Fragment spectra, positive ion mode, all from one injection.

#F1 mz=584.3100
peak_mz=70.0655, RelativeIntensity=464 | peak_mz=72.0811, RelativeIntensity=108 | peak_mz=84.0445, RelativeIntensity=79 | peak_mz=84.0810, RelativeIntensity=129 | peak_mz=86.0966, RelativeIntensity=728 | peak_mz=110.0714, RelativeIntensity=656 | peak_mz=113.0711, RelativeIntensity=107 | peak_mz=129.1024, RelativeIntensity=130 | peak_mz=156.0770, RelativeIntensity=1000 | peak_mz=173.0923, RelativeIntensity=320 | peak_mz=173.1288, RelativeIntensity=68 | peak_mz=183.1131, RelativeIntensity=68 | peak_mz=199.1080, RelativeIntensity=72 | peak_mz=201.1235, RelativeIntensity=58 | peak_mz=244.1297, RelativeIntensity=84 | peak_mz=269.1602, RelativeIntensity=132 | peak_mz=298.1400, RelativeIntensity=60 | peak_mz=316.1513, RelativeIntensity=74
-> Low-mass fragments fit 173.1288 C8H17N2O2+, 173.0923 C7H13N2O3+, 156.0770 C6H10N3O2+, 113.0711 C5H9N2O+, 110.0714 C5H8N3+, 86.0966 C5H12N+, 84.0810 C5H10N+, 84.0445 C4H6NO+, 72.0811 C4H10N+, 70.0655 C4H8N+. Commonly read as 110.0714 (histidine immonium), 86.0966 (leucine or isoleucine immonium), 70.0655 (proline immonium), though other structures fit. It comes off at 2.4 min.

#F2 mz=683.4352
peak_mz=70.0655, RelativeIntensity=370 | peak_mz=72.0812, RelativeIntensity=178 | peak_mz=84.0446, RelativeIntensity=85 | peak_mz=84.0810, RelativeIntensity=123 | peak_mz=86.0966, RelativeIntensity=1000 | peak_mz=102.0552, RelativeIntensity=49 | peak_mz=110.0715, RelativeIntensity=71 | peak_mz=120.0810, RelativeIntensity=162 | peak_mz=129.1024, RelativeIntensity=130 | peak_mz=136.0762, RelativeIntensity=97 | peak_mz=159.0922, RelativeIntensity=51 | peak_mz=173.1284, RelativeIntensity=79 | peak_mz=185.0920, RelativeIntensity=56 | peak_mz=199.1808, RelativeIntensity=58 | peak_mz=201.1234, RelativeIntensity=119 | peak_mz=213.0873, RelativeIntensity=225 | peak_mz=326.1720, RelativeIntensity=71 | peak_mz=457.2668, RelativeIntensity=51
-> Low-mass fragments fit 159.0922 C10H11N2+, 136.0762 C8H10NO+, 120.0810 C8H10N+, 110.0715 C5H8N3+, 86.0966 C5H12N+, 84.0810 C5H10N+, 84.0446 C4H6NO+, 72.0812 C4H10N+, 70.0655 C4H8N+. Commonly read as 120.0810 (phenylalanine immonium), 86.0966 (leucine or isoleucine immonium), 70.0655 (proline immonium), though other structures fit. It comes off at 3.7 min.

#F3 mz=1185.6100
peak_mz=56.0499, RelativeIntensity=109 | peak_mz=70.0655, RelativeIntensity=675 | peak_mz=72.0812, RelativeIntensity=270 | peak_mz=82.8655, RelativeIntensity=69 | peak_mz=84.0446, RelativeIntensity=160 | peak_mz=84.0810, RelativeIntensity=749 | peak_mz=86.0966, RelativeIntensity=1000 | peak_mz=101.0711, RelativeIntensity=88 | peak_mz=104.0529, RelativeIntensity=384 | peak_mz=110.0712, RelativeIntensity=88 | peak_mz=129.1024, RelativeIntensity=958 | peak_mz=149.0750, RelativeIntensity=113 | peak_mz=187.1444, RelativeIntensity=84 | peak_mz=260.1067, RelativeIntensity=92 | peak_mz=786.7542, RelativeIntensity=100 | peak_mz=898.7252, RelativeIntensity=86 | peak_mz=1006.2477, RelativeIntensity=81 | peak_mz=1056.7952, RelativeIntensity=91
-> Low-mass fragments fit 110.0712 C5H8N3+, 101.0711 C4H9N2O+, 86.0966 C5H12N+, 84.0810 C5H10N+, 84.0446 C4H6NO+, 72.0812 C4H10N+, 70.0655 C4H8N+, 56.0499 C3H6N+. Commonly read as 86.0966 (leucine or isoleucine immonium), 84.0810 (lysine or pipecolate immonium), 84.0446 (glutamate or glutamine fragment), though other structures fit. It comes off at 3.9 min.

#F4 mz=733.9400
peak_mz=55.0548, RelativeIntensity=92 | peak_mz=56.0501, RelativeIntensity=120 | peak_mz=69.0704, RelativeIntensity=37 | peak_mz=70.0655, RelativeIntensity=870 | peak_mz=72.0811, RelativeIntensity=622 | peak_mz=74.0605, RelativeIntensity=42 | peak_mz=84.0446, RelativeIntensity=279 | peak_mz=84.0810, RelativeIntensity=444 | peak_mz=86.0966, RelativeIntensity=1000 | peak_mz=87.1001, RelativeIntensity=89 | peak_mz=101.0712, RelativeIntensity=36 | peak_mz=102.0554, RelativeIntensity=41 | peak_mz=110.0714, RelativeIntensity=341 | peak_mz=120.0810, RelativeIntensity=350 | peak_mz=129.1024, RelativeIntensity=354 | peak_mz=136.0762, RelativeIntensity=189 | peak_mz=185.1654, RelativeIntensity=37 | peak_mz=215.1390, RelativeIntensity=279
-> Low-mass fragments fit 136.0762 C8H10NO+, 120.0810 C8H10N+, 110.0714 C5H8N3+, 86.0966 C5H12N+, 84.0810 C5H10N+, 84.0446 C4H6NO+, 72.0811 C4H10N+, 70.0655 C4H8N+, 56.0501 C3H6N+, 55.0548 C4H7+. Commonly read as 136.0762 (tyrosine immonium), 120.0810 (phenylalanine immonium), 110.0714 (histidine immonium), though other structures fit. It comes off at 4.4 min.

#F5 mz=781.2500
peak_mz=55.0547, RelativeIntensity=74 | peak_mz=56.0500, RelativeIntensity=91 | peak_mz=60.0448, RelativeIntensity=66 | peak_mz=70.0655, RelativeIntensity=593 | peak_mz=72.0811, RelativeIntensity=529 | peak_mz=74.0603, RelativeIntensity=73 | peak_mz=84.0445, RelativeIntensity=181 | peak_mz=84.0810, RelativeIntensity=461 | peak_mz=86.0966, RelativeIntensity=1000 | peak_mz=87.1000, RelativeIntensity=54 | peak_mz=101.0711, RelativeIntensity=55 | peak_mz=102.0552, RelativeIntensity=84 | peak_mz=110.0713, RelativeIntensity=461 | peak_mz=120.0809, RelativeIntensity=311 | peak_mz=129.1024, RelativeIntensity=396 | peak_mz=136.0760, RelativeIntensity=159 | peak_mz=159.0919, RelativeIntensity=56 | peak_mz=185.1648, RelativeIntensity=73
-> Low-mass fragments fit 159.0919 C10H11N2+, 136.0760 C8H10NO+, 120.0809 C8H10N+, 110.0713 C5H8N3+, 102.0552 C4H8NO2+, 101.0711 C4H9N2O+, 86.0966 C5H12N+, 84.0810 C5H10N+, 84.0445 C4H6NO+, 74.0603 C3H8NO+, 72.0811 C4H10N+, 70.0655 C4H8N+, 60.0448 C2H6NO+, 56.0500 C3H6N+, 55.0547 C4H7+. Commonly read as 136.0760 (tyrosine immonium), 120.0809 (phenylalanine immonium), 110.0713 (histidine immonium), though other structures fit. It comes off at 4.4 min.

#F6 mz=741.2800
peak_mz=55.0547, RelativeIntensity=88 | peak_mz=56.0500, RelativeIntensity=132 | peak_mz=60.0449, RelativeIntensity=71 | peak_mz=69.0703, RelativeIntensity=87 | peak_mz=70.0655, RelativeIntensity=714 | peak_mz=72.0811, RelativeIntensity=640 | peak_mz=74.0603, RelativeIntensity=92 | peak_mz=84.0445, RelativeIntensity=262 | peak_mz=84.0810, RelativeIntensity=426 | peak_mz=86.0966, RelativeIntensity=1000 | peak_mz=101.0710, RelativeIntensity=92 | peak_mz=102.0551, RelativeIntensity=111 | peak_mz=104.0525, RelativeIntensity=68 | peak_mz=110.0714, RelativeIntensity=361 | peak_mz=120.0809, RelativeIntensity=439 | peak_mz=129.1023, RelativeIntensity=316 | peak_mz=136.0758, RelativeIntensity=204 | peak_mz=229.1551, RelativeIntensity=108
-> Low-mass fragments fit 136.0758 C8H10NO+, 120.0809 C8H10N+, 110.0714 C5H8N3+, 102.0551 C4H8NO2+, 101.0710 C4H9N2O+, 86.0966 C5H12N+, 84.0810 C5H10N+, 84.0445 C4H6NO+, 74.0603 C3H8NO+, 72.0811 C4H10N+, 70.0655 C4H8N+, 69.0703 C5H9+, 60.0449 C2H6NO+, 56.0500 C3H6N+, 55.0547 C4H7+. Commonly read as 136.0758 (tyrosine immonium), 120.0809 (phenylalanine immonium), 110.0714 (histidine immonium), though other structures fit. Candidate ion formulas, none certain: C36H45N4O11S+ (score 0.10, explains 100%). It comes off at 4.6 min.

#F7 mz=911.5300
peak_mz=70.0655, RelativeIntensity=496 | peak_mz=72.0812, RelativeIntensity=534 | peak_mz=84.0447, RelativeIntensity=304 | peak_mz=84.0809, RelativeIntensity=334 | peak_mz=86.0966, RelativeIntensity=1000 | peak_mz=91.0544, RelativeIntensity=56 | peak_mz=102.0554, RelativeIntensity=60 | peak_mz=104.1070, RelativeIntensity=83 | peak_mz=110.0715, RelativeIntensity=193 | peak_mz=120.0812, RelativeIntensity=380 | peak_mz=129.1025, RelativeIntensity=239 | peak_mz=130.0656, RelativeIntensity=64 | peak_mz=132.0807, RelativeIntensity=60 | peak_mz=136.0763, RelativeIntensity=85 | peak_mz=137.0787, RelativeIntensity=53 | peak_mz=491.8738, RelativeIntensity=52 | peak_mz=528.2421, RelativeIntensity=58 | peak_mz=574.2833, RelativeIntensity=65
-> Low-mass fragments fit 136.0763 C8H10NO+, 132.0807 C9H10N+, 130.0656 C9H8N+, 120.0812 C8H10N+, 110.0715 C5H8N3+, 104.1070 C5H14NO+, 102.0554 C4H8NO2+, 91.0544 C7H7+, 86.0966 C5H12N+, 84.0809 C5H10N+, 84.0447 C4H6NO+, 72.0812 C4H10N+, 70.0655 C4H8N+. Commonly read as 120.0812 (phenylalanine immonium), 110.0715 (histidine immonium), 86.0966 (leucine or isoleucine immonium), though other structures fit. It comes off at 5.9 min.

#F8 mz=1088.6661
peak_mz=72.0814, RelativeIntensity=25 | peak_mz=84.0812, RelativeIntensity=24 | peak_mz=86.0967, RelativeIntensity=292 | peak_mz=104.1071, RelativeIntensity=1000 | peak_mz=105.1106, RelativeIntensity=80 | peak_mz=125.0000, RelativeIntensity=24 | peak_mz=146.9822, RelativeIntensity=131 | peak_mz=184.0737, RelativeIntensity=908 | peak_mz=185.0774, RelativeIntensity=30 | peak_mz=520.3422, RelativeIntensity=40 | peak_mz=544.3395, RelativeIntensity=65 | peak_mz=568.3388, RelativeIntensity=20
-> Low-mass fragments fit 104.1071 C5H14NO+, 86.0967 C5H12N+. Commonly read as 104.1071 (choline), though other structures fit. It comes off at 6.1 min.

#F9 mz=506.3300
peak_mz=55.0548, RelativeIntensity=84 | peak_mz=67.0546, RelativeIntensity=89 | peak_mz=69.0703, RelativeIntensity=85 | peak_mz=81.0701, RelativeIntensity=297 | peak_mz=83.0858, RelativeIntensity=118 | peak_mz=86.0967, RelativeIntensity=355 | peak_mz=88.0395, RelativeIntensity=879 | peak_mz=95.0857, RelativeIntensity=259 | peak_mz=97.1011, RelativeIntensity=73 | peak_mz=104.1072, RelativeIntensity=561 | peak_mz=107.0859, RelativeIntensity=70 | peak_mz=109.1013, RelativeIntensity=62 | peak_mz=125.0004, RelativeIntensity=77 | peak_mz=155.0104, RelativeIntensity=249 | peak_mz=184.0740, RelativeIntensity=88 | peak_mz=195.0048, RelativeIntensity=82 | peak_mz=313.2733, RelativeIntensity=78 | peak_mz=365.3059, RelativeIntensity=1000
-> Low-mass fragments fit 109.1013 C8H13+, 107.0859 C8H11+, 104.1072 C5H14NO+, 97.1011 C7H13+, 95.0857 C7H11+, 88.0395 C3H6NO2+, 86.0967 C5H12N+, 83.0858 C6H11+, 81.0701 C6H9+, 69.0703 C5H9+, 67.0546 C5H7+, 55.0548 C4H7+. Commonly read as 104.1072 (choline), though other structures fit. It comes off at 6.5 min.

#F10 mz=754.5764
peak_mz=57.0341, RelativeIntensity=430, ann=C3H5O+ | peak_mz=57.0705, RelativeIntensity=995, ann=C4H9+ | peak_mz=67.0547, RelativeIntensity=68, ann=C5H7+ | peak_mz=69.0704, RelativeIntensity=133, ann=C5H9+ | peak_mz=71.0860, RelativeIntensity=1000, ann=C5H11+ | peak_mz=81.0704, RelativeIntensity=173, ann=C6H9+ | peak_mz=85.1015, RelativeIntensity=757, ann=C6H13+ | peak_mz=86.0968, RelativeIntensity=129, ann=C5H12N+ | peak_mz=91.0544, RelativeIntensity=82, ann=C7H7+ | peak_mz=93.0702, RelativeIntensity=71, ann=C7H9+ | peak_mz=95.0859, RelativeIntensity=159, ann=C7H11+ | peak_mz=105.0700, RelativeIntensity=60, ann=C8H9+ | peak_mz=107.0858, RelativeIntensity=63, ann=C8H11+ | peak_mz=121.1011, RelativeIntensity=56, ann=C9H13+ | peak_mz=361.2741, RelativeIntensity=72, ann=C23H37O3+ | peak_mz=362.2791, RelativeIntensity=149 | peak_mz=613.5570, RelativeIntensity=244, ann=C41H73O3+ | peak_mz=614.5541, RelativeIntensity=61, ann=C40H72NO3+
-> C43H81NO7P+; most likely C43H80NO7P as [M+H]+. No structure assigned. Likely class: Glycerophospholipids. Confidence 0.81. It comes off at 8.2 min.

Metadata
Organism: Mus musculus
Instrument: Q Exactive
Preparation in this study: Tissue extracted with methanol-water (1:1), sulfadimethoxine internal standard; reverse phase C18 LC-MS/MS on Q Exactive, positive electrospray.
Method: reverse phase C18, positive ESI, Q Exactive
Extract: methanol-water (1:1)
Title: ABX 3D Mouse Plates 1-16
Keywords: 3DMouse
Repository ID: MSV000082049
